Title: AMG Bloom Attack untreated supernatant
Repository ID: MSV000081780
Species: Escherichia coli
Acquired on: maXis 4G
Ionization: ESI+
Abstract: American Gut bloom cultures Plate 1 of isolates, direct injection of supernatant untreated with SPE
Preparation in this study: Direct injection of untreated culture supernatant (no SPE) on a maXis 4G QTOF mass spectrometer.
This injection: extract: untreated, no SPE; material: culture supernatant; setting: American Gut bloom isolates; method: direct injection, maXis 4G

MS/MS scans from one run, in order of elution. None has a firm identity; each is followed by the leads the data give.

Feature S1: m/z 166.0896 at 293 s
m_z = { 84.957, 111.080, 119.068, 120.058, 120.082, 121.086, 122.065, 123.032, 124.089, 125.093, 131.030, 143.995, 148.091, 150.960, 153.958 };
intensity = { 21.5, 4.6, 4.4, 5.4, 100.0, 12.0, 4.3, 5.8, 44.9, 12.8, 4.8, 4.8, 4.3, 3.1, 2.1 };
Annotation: Ion formula C9H12NO2+; adduct and structure open. Confidence 0.90.
Ranked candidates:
- Cinnamic acid, O=C(O)C=Cc1ccccc1 as [M+NH4]+, p=23%
- Phenylalanine, NC(Cc1ccccc1)C(=O)O as [M+H]+, p=4%
- something else, p=73%
Fragment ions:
- 120.082 C8H10N+ (CH2O2 lost)
- 111.080 C7H11O+ (C2HNO lost)

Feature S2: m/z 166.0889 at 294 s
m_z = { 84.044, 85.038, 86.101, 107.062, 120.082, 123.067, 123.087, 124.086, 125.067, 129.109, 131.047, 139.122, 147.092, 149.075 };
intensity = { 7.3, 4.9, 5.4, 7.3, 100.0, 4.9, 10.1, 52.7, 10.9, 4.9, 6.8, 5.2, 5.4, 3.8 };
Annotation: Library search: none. No formula scored well. Mass differences fit CH2O2 to 120.082.

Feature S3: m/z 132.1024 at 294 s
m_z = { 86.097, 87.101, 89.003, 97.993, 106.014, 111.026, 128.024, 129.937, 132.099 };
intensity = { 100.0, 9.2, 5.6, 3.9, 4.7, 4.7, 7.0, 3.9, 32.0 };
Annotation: [M+H]+ of C6H13NO2; a weak lead is Leucine, CC(C)CC(N)C(=O)O or something close to it. This scan alone may not settle the call. Confidence 0.67.
Ranked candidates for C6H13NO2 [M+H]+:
- Leucine, CC(C)CC(N)C(=O)O, p=67%
- Isoleucine, CCC(C)C(N)C(=O)O, p=4%
- something else, p=29%
Fragment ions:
- 86.097 C5H12N+ (CH2O2 lost)

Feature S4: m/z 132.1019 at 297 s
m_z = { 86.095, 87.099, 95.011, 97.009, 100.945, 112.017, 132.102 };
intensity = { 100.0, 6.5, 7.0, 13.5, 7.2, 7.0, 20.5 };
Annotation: Likely formula C6H13NO2 ([M+H]+, ion C6H14NO2+). Likely class: Carboxylic acids and derivatives. This scan alone may not settle the call. Confidence 0.92.
Ranked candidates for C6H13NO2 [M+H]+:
- Leucine, CC(C)CC(N)C(=O)O, p=41%
- Isoleucine, CCC(C)C(N)C(=O)O, p=8%
- something else, p=51%
Fragment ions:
- 132.102 precursor
- 86.095 C5H12N+ (CH2O2 lost)

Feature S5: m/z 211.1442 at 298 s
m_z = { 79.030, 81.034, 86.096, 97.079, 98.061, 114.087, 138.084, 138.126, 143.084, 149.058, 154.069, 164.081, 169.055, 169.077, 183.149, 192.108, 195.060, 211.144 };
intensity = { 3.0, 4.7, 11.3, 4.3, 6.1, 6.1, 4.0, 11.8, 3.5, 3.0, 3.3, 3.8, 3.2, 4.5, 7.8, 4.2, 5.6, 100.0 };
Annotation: Ion formula C11H19N2O2+; adduct and structure open.

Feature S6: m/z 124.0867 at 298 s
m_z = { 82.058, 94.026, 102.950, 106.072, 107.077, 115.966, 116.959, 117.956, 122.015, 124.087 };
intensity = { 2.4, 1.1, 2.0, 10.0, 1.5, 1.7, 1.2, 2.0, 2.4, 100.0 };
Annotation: Ion formula C6H10N3+; adduct and structure open. This scan alone may not settle the call.

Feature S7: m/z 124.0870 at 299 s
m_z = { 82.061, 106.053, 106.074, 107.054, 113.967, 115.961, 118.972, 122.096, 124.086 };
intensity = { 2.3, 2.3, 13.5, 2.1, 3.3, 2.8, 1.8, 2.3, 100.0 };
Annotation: Likely formula C6H9N3 ([M+H]+, ion C6H10N3+).

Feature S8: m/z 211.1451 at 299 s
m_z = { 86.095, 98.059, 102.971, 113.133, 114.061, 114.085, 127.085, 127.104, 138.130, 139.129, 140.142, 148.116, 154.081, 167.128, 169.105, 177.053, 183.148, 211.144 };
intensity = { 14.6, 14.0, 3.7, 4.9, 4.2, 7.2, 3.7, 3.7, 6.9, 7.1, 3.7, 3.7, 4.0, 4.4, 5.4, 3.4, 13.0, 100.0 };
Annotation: Ion formula probably C11H19N2O2+.
